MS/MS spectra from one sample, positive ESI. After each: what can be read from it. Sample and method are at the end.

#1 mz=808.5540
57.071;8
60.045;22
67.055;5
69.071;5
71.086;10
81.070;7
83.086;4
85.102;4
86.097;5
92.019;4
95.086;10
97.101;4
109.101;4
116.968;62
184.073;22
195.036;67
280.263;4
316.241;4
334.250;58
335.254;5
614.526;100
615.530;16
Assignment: By mass alone: 95.086 C7H11+, 86.097 C5H12N+, 81.070 C6H9+, 71.086 C5H11+. No confident formula. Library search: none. It comes off at 16.6 min.

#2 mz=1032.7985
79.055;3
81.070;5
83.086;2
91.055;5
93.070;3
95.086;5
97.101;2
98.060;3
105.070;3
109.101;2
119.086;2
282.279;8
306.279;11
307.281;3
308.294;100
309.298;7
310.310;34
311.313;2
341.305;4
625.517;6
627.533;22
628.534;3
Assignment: Best ion formula, uncertain: C61H111NO9P+. It comes off at 16.6 min.

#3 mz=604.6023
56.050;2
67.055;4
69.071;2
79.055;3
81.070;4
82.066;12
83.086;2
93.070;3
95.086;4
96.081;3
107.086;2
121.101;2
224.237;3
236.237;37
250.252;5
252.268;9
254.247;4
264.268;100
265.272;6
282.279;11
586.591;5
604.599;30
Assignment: Ion formula C40H78NO2+; adduct and structure open. It comes off at 16.7 min.

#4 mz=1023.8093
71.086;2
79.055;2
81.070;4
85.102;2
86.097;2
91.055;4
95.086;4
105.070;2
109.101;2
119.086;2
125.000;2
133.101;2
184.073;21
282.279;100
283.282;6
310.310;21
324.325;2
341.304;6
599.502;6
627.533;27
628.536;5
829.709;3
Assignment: Best ion formula, uncertain: C59H112N2O9P+. Another ion of the same compound would help confirm this. It comes off at 16.7 min.

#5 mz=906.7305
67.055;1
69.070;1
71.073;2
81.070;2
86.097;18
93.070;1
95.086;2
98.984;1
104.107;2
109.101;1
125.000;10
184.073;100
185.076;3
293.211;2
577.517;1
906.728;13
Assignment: Likely formula C54H100NO7P ([M+H]+, ion C54H101NO7P+). Confidence 0.85. It comes off at 16.7 min.
Assigned peaks: m/z 86.097 C5H12N+ | m/z 125.000 C2H6O4P+ | m/z 184.073 C5H15NO4P+ | m/z 906.728 C54H101NO7P+ (precursor)

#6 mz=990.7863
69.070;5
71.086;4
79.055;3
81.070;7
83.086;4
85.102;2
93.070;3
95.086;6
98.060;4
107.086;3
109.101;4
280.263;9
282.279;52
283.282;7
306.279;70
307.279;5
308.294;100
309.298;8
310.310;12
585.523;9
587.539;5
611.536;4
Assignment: By mass alone: 95.086 C7H11+, 81.070 C6H9+. No confident formula. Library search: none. It comes off at 16.7 min.

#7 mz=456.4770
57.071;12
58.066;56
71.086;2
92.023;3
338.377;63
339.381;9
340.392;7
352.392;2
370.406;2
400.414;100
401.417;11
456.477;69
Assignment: Likely formula C29H62NO2 ([M]+, ion C29H62NO2+). It comes off at 16.7 min.

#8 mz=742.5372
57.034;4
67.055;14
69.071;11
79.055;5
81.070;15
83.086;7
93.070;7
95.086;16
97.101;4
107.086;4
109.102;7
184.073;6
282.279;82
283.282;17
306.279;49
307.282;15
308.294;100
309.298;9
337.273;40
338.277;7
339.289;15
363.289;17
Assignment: Best ion formula, uncertain: C41H77NO8P+. It comes off at 16.7 min.

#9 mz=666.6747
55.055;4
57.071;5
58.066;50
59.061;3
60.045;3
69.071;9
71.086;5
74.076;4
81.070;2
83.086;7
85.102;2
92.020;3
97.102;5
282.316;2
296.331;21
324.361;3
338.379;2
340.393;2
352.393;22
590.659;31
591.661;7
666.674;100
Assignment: By mass alone: 97.102 C7H13+, 83.086 C6H11+, 71.086 C5H11+. No confident formula. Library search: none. It comes off at 16.7 min.

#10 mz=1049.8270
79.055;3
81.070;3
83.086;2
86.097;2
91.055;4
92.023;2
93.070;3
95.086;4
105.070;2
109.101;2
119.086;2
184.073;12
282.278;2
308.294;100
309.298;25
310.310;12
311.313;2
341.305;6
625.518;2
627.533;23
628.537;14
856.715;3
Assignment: Best ion formula, uncertain: C61H114N2O9P+. Another ion of the same compound would help confirm this. It comes off at 16.7 min.

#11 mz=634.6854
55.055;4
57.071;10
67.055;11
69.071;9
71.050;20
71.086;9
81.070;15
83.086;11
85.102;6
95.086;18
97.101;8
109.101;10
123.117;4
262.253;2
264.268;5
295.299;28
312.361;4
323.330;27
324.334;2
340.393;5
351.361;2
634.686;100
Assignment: By mass alone: 123.117 C9H15+, 109.101 C8H13+, 97.101 C7H13+, 95.086 C7H11+, 85.102 C6H13+, 83.086 C6H11+, 81.070 C6H9+, 71.086 C5H11+, 71.050 C4H7O+, 69.071 C5H9+. No confident formula. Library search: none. It comes off at 16.7 min.

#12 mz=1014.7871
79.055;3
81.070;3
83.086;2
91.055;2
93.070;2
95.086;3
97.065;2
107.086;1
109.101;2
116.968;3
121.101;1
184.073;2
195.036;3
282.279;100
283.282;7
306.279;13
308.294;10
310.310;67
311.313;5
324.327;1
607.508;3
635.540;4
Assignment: Best ion formula, uncertain: C61H109NO8P+. Another ion of the same compound would help confirm this. It comes off at 16.7 min.

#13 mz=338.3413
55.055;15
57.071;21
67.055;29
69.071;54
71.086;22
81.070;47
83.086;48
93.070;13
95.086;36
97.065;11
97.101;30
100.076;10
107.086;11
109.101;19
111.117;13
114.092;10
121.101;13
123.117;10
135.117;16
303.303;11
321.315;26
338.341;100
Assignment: A weak lead: FA 22:1 amide, C22H43NO, [M+H]+. Confidence 0.57. It comes off at 16.7 min.
Assigned peaks: m/z 55.055 C4H7+ | m/z 57.071 C4H9+ | m/z 67.055 C5H7+ | m/z 69.071 C5H9+ | m/z 71.086 C5H11+ | m/z 81.070 C6H9+ | m/z 83.086 C6H11+ | m/z 93.070 C7H9+ | m/z 95.086 C7H11+ | m/z 97.065 C6H9O+ | m/z 97.101 C7H13+ | m/z 100.076 C5H10NO+ | m/z 107.086 C8H11+ | m/z 109.101 C8H13+ | m/z 111.117 C8H15+ | m/z 114.092 C6H12NO+ | m/z 121.101 C9H13+ | m/z 123.117 C9H15+ | m/z 135.117 C10H15+ | m/z 338.341 C22H44NO+ (precursor)

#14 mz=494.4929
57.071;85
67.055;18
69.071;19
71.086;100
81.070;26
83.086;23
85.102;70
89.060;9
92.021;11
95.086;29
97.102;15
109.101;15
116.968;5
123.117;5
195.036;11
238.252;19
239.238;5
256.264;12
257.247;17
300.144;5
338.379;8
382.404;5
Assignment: Best ion formula, uncertain: C32H64NO2+. Confidence 0.78. It comes off at 16.7 min.
Assigned peaks: m/z 57.071 C4H9+ | m/z 67.055 C5H7+ | m/z 69.071 C5H9+ | m/z 71.086 C5H11+ | m/z 81.070 C6H9+ | m/z 83.086 C6H11+ | m/z 85.102 C6H13+ | m/z 95.086 C7H11+ | m/z 97.102 C7H13+ | m/z 109.101 C8H13+ | m/z 123.117 C9H15+ | m/z 239.238 C16H31O+ | m/z 256.264 C16H34NO+ | m/z 257.247 C16H33O2+ | m/z 338.379 C23H48N+ (C9H16O2 lost) | m/z 382.404 C25H52NO+ (C7H12O lost)

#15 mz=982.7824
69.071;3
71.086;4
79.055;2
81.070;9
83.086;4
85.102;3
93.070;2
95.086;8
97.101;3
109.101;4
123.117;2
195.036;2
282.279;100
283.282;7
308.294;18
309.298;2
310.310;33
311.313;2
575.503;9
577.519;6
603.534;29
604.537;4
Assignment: Best ion formula, uncertain: C57H109NO9P+. It comes off at 16.7 min.

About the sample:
Sample origin: Homo sapiens
Acquired on: Q-Exactive MS
Study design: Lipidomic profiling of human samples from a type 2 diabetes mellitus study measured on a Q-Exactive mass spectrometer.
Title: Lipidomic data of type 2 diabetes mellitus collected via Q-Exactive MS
